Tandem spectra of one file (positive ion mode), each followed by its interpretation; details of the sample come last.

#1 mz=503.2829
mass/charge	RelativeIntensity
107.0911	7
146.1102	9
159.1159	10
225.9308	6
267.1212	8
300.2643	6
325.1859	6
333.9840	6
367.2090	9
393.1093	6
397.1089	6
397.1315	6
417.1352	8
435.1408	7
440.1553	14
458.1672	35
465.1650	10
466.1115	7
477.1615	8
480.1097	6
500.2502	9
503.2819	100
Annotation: Fragments with one fitting formula: 159.1159 C12H15+. Formula: undetermined. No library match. Retention time: 5.4 min.

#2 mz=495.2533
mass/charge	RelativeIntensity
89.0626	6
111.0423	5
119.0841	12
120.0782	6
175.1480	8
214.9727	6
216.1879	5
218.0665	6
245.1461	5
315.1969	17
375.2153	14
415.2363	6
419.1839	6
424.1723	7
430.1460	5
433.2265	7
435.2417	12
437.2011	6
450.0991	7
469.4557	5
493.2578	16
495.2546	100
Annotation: Best ion formula, uncertain: C24H40NaO9+. This scan alone may not settle the call. Retention time: 5.4 min.

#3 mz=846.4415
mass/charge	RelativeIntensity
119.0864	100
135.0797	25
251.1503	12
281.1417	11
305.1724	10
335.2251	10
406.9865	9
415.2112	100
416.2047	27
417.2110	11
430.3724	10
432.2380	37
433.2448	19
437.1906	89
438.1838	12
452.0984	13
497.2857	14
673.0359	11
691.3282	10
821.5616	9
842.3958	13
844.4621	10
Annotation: Best ion formula, uncertain: C48H64NO12+. This ion alone may not settle the call. Retention time: 5.2 min.

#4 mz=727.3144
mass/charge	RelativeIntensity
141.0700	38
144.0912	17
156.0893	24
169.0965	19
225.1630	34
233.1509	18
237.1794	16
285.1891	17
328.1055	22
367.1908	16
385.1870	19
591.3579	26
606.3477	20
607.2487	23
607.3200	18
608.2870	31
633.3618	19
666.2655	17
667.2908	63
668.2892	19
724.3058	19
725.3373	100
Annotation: Neutral losses: C2H4O2 to 667.2908. Best ion formula, uncertain: C33H52NaO16+. This ion alone may not settle the call. Retention time: 5.4 min.

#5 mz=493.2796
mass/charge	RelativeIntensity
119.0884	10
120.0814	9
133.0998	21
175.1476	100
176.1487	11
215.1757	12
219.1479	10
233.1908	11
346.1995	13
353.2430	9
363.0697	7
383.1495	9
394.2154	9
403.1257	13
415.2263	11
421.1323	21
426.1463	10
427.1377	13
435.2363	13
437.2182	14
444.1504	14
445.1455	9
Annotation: Neutral losses: C4H8 to 437.2182. Fragment formulas: 437.2182 C23H33O8+, 435.2363 C24H35O7+, 233.1908 C16H25O+, 175.1476 C13H19+. Best ion formula, uncertain: C27H41O8+. Retention time: 5.4 min.

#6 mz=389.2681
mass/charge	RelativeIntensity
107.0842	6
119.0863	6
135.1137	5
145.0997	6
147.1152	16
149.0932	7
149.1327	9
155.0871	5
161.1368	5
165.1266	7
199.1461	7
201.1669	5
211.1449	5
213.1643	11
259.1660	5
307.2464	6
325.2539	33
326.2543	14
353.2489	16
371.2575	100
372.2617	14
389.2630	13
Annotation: Neutral losses: H2O to 371.2575. Composition C24H37O4+; not identified further. This scan alone may not settle the call. Retention time: 5.1 min.
Structure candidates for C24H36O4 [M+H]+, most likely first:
3,12-Diketocholanic acid, CC(CCC(=O)O)C1CCC2C3CCC4CC(=O)CCC4(C)C3CC(=O)C12C: 0.18
none of these: 0.82

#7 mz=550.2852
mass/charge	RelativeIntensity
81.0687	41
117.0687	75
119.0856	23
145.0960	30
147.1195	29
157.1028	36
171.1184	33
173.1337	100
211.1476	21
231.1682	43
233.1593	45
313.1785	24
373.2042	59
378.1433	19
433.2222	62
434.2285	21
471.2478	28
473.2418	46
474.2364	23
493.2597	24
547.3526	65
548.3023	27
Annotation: Best ion formula, uncertain: C25H44NO12+. This scan alone may not settle the call. Retention time: 5.1 min.

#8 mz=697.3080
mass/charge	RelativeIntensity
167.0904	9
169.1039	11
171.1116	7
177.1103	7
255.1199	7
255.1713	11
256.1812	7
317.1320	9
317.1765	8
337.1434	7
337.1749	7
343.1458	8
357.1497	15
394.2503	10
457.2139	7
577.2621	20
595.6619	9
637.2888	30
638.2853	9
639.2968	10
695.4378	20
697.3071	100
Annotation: Neutral losses: C2H4O2 to 637.2888. Best ion formula, uncertain: C32H50NaO15+. This scan alone may not settle the call. Retention time: 5.2 min.

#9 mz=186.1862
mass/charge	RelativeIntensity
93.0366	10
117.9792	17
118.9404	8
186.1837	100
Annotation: Composition C11H24NO+; not identified further. This scan alone may not settle the call. Retention time: 5.4 min.

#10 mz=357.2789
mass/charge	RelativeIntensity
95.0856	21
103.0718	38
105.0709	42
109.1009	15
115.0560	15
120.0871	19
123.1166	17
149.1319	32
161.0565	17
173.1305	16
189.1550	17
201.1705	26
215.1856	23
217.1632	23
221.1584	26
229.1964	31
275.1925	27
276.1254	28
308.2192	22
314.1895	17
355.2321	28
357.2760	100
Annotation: Peaks explained: 149.1319 C11H17+, 123.1166 C9H15+, 95.0856 C7H11+. Best ion formula, uncertain: C24H37O2+. Retention time: 5.3 min.

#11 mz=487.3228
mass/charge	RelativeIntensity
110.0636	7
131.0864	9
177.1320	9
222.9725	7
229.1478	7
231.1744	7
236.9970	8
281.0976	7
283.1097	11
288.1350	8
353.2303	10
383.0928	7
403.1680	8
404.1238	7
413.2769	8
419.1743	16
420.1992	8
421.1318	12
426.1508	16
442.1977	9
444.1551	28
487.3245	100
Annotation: Formula: undetermined. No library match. Retention time: 5.3 min.

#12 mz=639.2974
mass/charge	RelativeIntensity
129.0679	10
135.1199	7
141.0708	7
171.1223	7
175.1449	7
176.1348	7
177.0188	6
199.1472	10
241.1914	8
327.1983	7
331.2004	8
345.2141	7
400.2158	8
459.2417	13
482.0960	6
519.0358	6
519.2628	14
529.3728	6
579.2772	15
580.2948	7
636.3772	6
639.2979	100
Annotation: Neutral losses: C2H4O2 to 579.2772. Best ion formula, uncertain: C30H48NaO13+. This scan alone may not settle the call. Retention time: 5.4 min.

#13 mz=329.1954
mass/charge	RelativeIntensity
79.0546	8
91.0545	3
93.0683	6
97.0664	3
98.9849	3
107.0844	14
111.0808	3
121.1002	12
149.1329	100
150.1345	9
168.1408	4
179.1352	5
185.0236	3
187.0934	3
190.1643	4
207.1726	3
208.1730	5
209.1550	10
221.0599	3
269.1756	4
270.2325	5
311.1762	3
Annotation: Neutral losses: C6H12O6 to 149.1329. Fragments: 269.1756 C15H25O4+, 149.1329 C11H17+, 121.1002 C9H13+, 107.0844 C8H11+, 79.0546 C6H7+. C17H29O6+; most likely C17H28O6 as [M+H]+. No structure assigned. Retention time: 5.2 min.

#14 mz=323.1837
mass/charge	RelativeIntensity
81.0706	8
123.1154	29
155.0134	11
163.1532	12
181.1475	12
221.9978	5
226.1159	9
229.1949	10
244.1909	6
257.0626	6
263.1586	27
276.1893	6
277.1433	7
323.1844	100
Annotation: Best ion formula, uncertain: C16H28NaO5+. This scan alone may not settle the call. Retention time: 5.2 min.

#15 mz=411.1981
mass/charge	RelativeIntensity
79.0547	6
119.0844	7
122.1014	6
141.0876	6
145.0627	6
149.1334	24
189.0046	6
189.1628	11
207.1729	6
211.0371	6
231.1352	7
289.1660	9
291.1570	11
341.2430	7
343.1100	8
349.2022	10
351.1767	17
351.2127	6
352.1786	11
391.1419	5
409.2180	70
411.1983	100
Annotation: Neutral losses: C2H4O2 to 351.1767. Composition C19H32NaO8+; not identified further. This scan alone may not settle the call. Retention time: 5.1 min.

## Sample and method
Species: Homo sapiens
MS platform: maXis
Study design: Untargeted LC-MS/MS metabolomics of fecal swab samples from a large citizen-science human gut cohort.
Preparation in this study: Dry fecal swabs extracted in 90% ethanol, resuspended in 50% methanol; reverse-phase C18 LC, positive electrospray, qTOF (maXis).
Material: feces
Extract: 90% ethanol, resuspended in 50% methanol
Clinical group: unhealthy (not otherwise specified)
Title: AmericanGut3K dataset
MassIVE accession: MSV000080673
